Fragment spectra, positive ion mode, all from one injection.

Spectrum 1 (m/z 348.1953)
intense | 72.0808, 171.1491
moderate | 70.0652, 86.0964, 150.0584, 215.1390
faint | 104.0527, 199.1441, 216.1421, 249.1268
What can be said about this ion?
Tentatively Val-Val-Met, CSCCC(NC(=O)C(NC(=O)C(N)C(C)C)C(C)C)C(=O)O or a related isomer (C15H29N3O4S, [M+H]+). Retention time: 169 s.
Assigned peaks: 70.0652 = C4H8N+ | 72.0808 = C4H10N+ | 86.0964 = C5H12N+ | 104.0527 = C4H10NS+ | 150.0584 = C5H12NO2S+ | 171.1491 = C9H19N2O+ | 199.1441 = C10H19N2O2+ | 215.1390 = C10H19N2O3+ | 216.1421 = C11H22NOS+ | 249.1268 = C10H21N2O3S+ (loss of C5H9NO)
Ranked candidates for C15H29N3O4S [M+H]+: 54% Val-Val-Met, CSCCC(NC(=O)C(NC(=O)C(N)C(C)C)C(C)C)C(=O)O | 46% something else

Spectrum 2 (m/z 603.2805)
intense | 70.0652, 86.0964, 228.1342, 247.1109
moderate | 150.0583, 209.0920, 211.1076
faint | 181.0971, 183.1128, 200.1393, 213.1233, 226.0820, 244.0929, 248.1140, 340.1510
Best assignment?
Tentative composition C25H43N6O9S+. Retention time: 169 s.
Assigned peaks: 70.0652 = C4H8N+ | 86.0964 = C5H12N+ | 150.0583 = C5H12NO2S+ | 181.0971 = C9H13N2O2+ | 183.1128 = C9H15N2O2+ | 200.1393 = C9H18N3O2+ | 209.0920 = C10H13N2O3+ | 211.1076 = C10H15N2O3+ | 213.1233 = C10H17N2O3+ | 226.0820 = C9H12N3O4+ | 228.1342 = C10H18N3O3+ | 244.0929 = C9H14N3O5+ | 340.1510 = C15H22N3O6+
Ranked candidates for C25H42N6O9S [M+H]+: 9% CSCCC(NC(=O)C1CCCN1C(=O)C(CCC(=O)O)NC(=O)C(CC(N)=O)NC(=O)C(N)CC(C)C)C(=O)O (in silico) | 5% CCC(C)C(NC(=O)C(N)CC(N)=O)C(=O)NC(CCC(=O)O)C(=O)N1CCCC1C(=O)NC(CCSC)C(=O)O (in silico) | 86% something else

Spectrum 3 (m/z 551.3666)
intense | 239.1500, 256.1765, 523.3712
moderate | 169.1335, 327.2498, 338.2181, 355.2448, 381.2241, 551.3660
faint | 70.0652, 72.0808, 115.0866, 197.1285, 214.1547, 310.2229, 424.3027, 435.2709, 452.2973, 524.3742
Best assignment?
Neutral losses: CO to 523.3712. Fragments with one fitting formula: 169.1335 C9H17N2O+, 70.0652 C4H8N+. Retention time: 170 s.

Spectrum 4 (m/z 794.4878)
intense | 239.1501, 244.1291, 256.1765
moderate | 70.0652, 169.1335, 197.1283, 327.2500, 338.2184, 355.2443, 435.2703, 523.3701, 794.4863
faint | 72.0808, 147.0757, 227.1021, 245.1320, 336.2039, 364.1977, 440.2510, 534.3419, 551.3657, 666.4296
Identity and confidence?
Fragments with one fitting formula: 169.1335 C9H17N2O+, 72.0808 C4H10N+, 70.0652 C4H8N+. Retention time: 170 s.

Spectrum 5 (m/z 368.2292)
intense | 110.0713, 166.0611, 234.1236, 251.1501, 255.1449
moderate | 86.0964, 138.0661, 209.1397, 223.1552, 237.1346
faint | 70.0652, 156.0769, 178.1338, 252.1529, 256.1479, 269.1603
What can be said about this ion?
Tentatively CCC(C)C(N)C(=O)NC(Cc1cnc[nH]1)C(=O)NC(C(=O)O)C(C)C or a related isomer (C17H29N5O4, [M+H]+). Retention time: 171 s.
Assigned peaks: 70.0652 = C4H8N+ | 86.0964 = C5H12N+ | 110.0713 = C5H8N3+ | 138.0661 = C6H8N3O+ | 156.0769 = C6H10N3O2+ | 166.0611 = C7H8N3O2+ | 178.1338 = C10H16N3+ | 209.1397 = C10H17N4O+ | 223.1552 = C11H19N4O+ | 234.1236 = C12H16N3O2+ | 237.1346 = C11H17N4O2+ | 251.1501 = C12H19N4O2+ | 255.1449 = C11H19N4O3+ | 269.1603 = C12H21N4O3+ (loss of C5H9NO)

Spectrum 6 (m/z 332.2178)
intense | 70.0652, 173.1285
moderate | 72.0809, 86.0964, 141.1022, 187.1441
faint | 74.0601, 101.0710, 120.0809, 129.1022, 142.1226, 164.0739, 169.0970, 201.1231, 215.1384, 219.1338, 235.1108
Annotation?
C15H30N3O5+; most likely C15H29N3O5 as [M+H]+. No structure assigned. Retention time: 174 s.
Assigned peaks: 70.0652 = C4H8N+ | 72.0809 = C4H10N+ | 74.0601 = C3H8NO+ | 86.0964 = C5H12N+ | 101.0710 = C4H9N2O+ | 120.0809 = C8H10N+ | 129.1022 = C6H13N2O+ | 141.1022 = C7H13N2O+ | 142.1226 = C8H16NO+ | 169.0970 = C8H13N2O2+ | 173.1285 = C8H17N2O2+ | 187.1441 = C9H19N2O2+ | 201.1231 = C9H17N2O3+ | 215.1384 = C10H19N2O3+ | 219.1338 = C9H19N2O4+
Ranked candidates for C15H29N3O5 [M+H]+: 20% Thr-Val-Leu, CC(C)CC(NC(=O)C(NC(=O)C(N)C(C)O)C(C)C)C(=O)O | 14% Thr-Val-Ile, CCC(C)C(NC(=O)C(NC(=O)C(N)C(C)O)C(C)C)C(=O)O | 66% something else

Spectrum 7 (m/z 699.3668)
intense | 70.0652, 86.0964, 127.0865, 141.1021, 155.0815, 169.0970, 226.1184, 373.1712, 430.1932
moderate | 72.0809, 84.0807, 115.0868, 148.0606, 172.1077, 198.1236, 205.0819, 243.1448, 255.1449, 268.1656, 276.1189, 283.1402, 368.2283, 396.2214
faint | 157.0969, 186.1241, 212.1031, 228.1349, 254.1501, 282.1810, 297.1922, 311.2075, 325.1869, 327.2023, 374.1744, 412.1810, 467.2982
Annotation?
Tentative composition C30H51N8O11+. This ion alone may not settle the call. Retention time: 175 s.
Assigned peaks: 70.0652 = C4H8N+ | 72.0809 = C4H10N+ | 84.0807 = C5H10N+ | 86.0964 = C5H12N+ | 115.0868 = C5H11N2O+ | 127.0865 = C6H11N2O+ | 141.1021 = C7H13N2O+ | 148.0606 = C5H10NO4+ | 155.0815 = C7H11N2O2+ | 157.0969 = C7H13N2O2+ | 169.0970 = C8H13N2O2+ | 172.1077 = C7H14N3O2+ | 186.1241 = C8H16N3O2+ | 198.1236 = C9H16N3O2+ | 205.0819 = C7H13N2O5+ | 212.1031 = C9H14N3O3+ | 226.1184 = C10H16N3O3+ | 228.1349 = C10H18N3O3+ | 243.1448 = C10H19N4O3+ | 254.1501 = C12H20N3O3+ | 255.1449 = C11H19N4O3+ | 268.1656 = C13H22N3O3+ | 276.1189 = C10H18N3O6+ | 282.1810 = C14H24N3O3+ | 283.1402 = C12H19N4O4+ | 297.1922 = C14H25N4O3+ | 311.2075 = C15H27N4O3+ | 325.1869 = C15H25N4O4+ | 412.1810 = C16H30NO11+ | 430.1932 = C17H28N5O8+ | 467.2982 = C22H39N6O5+

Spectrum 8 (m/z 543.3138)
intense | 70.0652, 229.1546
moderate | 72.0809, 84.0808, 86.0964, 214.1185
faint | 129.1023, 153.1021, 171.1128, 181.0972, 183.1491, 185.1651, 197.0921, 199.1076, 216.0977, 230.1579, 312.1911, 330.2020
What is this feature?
C24H43N6O8+; most likely C24H42N6O8 as [M+H]+. No structure assigned. Retention time: 175 s.
Assigned peaks: 70.0652 = C4H8N+ | 72.0809 = C4H10N+ | 84.0808 = C5H10N+ | 86.0964 = C5H12N+ | 129.1023 = C6H13N2O+ | 153.1021 = C8H13N2O+ | 171.1128 = C8H15N2O2+ | 181.0972 = C9H13N2O2+ | 183.1491 = C10H19N2O+ | 185.1651 = C10H21N2O+ | 197.0921 = C9H13N2O3+ | 199.1076 = C9H15N2O3+ | 214.1185 = C9H16N3O3+ | 216.0977 = C8H14N3O4+ | 229.1546 = C11H21N2O3+ | 312.1911 = C15H26N3O4+ | 330.2020 = C15H28N3O5+

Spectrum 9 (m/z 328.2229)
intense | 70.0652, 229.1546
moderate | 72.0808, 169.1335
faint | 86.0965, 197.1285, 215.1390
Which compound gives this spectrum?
Tentatively Diprotin B, CC(C)CC(NC(=O)C1CCCN1C(=O)C(N)C(C)C)C(=O)O or a related isomer (C16H29N3O4, [M+H]+). Retention time: 176 s.
Assigned peaks: 70.0652 = C4H8N+ | 72.0808 = C4H10N+ | 86.0965 = C5H12N+ | 169.1335 = C9H17N2O+ | 197.1285 = C10H17N2O2+ | 215.1390 = C10H19N2O3+ | 229.1546 = C11H21N2O3+ (loss of C5H9NO)
Ranked candidates for C16H29N3O4 [M+H]+: 30% Diprotin B, CC(C)CC(NC(=O)C1CCCN1C(=O)C(N)C(C)C)C(=O)O | 11% CCC(C)C(NC(=O)C1CCCN1C(=O)C(N)C(C)C)C(=O)O | 59% something else

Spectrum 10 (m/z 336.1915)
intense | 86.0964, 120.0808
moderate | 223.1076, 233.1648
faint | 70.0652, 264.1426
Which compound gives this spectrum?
Tentatively Leu-Phe-Gly, CC(C)CC(N)C(=O)NC(Cc1ccccc1)C(=O)NCC(=O)O or a related isomer (C17H25N3O4, [M+H]+). Likely class: Polypeptides. Retention time: 178 s.
Assigned peaks: 70.0652 = C4H8N+ | 86.0964 = C5H12N+ | 120.0808 = C8H10N+ | 223.1076 = C11H15N2O3+ | 233.1648 = C14H21N2O+
Ranked candidates for C17H25N3O4 [M+H]+: 38% Leu-Phe-Gly, CC(C)CC(N)C(=O)NC(Cc1ccccc1)C(=O)NCC(=O)O | 7% Ile-Phe-Gly, CCC(C)C(N)C(=O)NC(Cc1ccccc1)C(=O)NCC(=O)O | 55% something else

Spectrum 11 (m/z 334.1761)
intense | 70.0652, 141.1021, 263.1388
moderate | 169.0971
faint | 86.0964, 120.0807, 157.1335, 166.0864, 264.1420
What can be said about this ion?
Likely Ala-Pro-Phe, CC(N)C(=O)N1CCCC1C(=O)NC(Cc1ccccc1)C(=O)O or a close isomer (C17H23N3O4, [M+H]+). Likely class: Polypeptides. Retention time: 178 s.
Assigned peaks: 70.0652 = C4H8N+ | 86.0964 = C5H12N+ | 120.0807 = C8H10N+ | 141.1021 = C7H13N2O+ | 157.1335 = C8H17N2O+ | 166.0864 = C9H12NO2+ | 169.0971 = C8H13N2O2+ | 263.1388 = C14H19N2O3+ (loss of C3H5NO)
Ranked candidates for C17H23N3O4 [M+H]+: 74% Ala-Pro-Phe, CC(N)C(=O)N1CCCC1C(=O)NC(Cc1ccccc1)C(=O)O | 26% something else

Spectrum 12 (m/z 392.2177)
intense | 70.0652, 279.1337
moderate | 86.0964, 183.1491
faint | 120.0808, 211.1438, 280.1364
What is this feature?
Tentatively Ile-Pro-Tyr, CCC(C)C(N)C(=O)N1CCCC1C(=O)NC(Cc1ccc(O)cc1)C(=O)O or a related isomer (C20H29N3O5, [M+H]+). Likely class: Carboxylic acids and derivatives. Retention time: 179 s.
Assigned peaks: 70.0652 = C4H8N+ | 86.0964 = C5H12N+ | 120.0808 = C8H10N+ | 183.1491 = C10H19N2O+ | 211.1438 = C11H19N2O2+ | 279.1337 = C14H19N2O4+
Ranked candidates for C20H29N3O5 [M+H]+: 20% Ile-Pro-Tyr, CCC(C)C(N)C(=O)N1CCCC1C(=O)NC(Cc1ccc(O)cc1)C(=O)O | 15% Leu-Pro-Tyr, CC(C)CC(N)C(=O)N1CCCC1C(=O)NC(Cc1ccc(O)cc1)C(=O)O | 65% something else

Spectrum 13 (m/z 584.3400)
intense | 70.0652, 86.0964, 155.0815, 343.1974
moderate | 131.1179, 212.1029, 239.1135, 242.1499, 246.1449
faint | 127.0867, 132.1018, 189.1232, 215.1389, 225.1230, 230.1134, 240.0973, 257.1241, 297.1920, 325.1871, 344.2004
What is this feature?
C26H46N7O8+; most likely C26H45N7O8 as [M+H]+. No structure assigned. Likely class: Polypeptides. A better scan would help confirm this. Retention time: 180 s.
Assigned peaks: 70.0652 = C4H8N+ | 86.0964 = C5H12N+ | 127.0867 = C6H11N2O+ | 131.1179 = C6H15N2O+ | 132.1018 = C6H14NO2+ | 155.0815 = C7H11N2O2+ | 189.1232 = C8H17N2O3+ | 212.1029 = C9H14N3O3+ | 215.1389 = C10H19N2O3+ | 225.1230 = C11H17N2O3+ | 230.1134 = C9H16N3O4+ | 239.1135 = C10H15N4O3+ | 240.0973 = C10H14N3O4+ | 242.1499 = C11H20N3O3+ | 246.1449 = C10H20N3O4+ | 257.1241 = C10H17N4O4+ | 297.1920 = C14H25N4O3+ | 325.1871 = C15H25N4O4+ | 343.1974 = C15H27N4O5+

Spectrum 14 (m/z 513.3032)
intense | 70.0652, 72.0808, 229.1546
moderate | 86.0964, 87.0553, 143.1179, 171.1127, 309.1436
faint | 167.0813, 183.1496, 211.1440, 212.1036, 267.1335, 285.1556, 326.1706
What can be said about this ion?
C23H41N6O7+; most likely C23H40N6O7 as [M+H]+. No structure assigned. Likely class: Polypeptides. A better scan would help confirm this. Retention time: 181 s.
Assigned peaks: 70.0652 = C4H8N+ | 72.0808 = C4H10N+ | 86.0964 = C5H12N+ | 87.0553 = C3H7N2O+ | 143.1179 = C7H15N2O+ | 167.0813 = C8H11N2O2+ | 171.1127 = C8H15N2O2+ | 183.1496 = C10H19N2O+ | 211.1440 = C11H19N2O2+ | 212.1036 = C9H14N3O3+ | 229.1546 = C11H21N2O3+ | 267.1335 = C13H19N2O4+ | 285.1556 = C12H21N4O4+ | 309.1436 = C15H21N2O5+ | 326.1706 = C15H24N3O5+

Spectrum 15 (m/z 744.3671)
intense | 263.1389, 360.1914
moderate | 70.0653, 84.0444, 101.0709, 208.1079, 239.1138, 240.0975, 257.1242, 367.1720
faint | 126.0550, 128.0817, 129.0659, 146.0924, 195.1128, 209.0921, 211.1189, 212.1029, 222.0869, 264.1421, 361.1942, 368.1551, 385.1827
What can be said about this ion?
Likely NC(=O)CCC(N)C(=O)NC(CCC(N)=O)C(=O)NC(CCC(N)=O)C(=O)N1CCCC1C(=O)N1CCCC1C(=O)NC(Cc1ccccc1)C(=O)O or a close isomer (C34H49N9O10, [M+H]+). Retention time: 182 s.
Assigned peaks: 70.0653 = C4H8N+ | 84.0444 = C4H6NO+ | 101.0709 = C4H9N2O+ | 126.0550 = C6H8NO2+ | 128.0817 = C5H10N3O+ | 129.0659 = C5H9N2O2+ | 146.0924 = C5H12N3O2+ | 195.1128 = C10H15N2O2+ | 208.1079 = C10H14N3O2+ | 209.0921 = C10H13N2O3+ | 211.1189 = C9H15N4O2+ | 212.1029 = C9H14N3O3+ | 222.0869 = C10H12N3O3+ | 239.1138 = C10H15N4O3+ | 240.0975 = C10H14N3O4+ | 257.1242 = C10H17N4O4+ | 263.1389 = C14H19N2O3+ | 360.1914 = C19H26N3O4+ | 368.1551 = C14H26NO10+
Ranked candidates for C34H49N9O10 [M+H]+: 72% NC(=O)CCC(N)C(=O)NC(CCC(N)=O)C(=O)NC(CCC(N)=O)C(=O)N1CCCC1C(=O)N1CCCC1C(=O)NC(Cc1ccccc1)C(=O)O | 28% something else

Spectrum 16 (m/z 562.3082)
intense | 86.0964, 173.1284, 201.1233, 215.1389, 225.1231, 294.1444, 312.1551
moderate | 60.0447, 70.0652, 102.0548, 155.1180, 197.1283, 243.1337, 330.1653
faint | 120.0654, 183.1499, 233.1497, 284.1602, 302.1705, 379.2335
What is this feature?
C27H41N6O7+; most likely C27H40N6O7 as [M+H]+. No structure assigned. The selected precursor is its M+1 isotope peak. Retention time: 183 s.

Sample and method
Organism listed for the study: Mammalia
Acquired on: Q Exactive
Study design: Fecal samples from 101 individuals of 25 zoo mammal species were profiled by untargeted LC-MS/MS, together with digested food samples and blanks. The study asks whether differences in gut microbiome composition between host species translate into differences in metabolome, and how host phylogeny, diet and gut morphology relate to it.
Sample metadata: material: in vitro digested food; extract: 50% methanol; method: LC-MS/MS, Q Exactive, DDA
Study: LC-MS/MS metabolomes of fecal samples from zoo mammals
Tags: Feces
MassIVE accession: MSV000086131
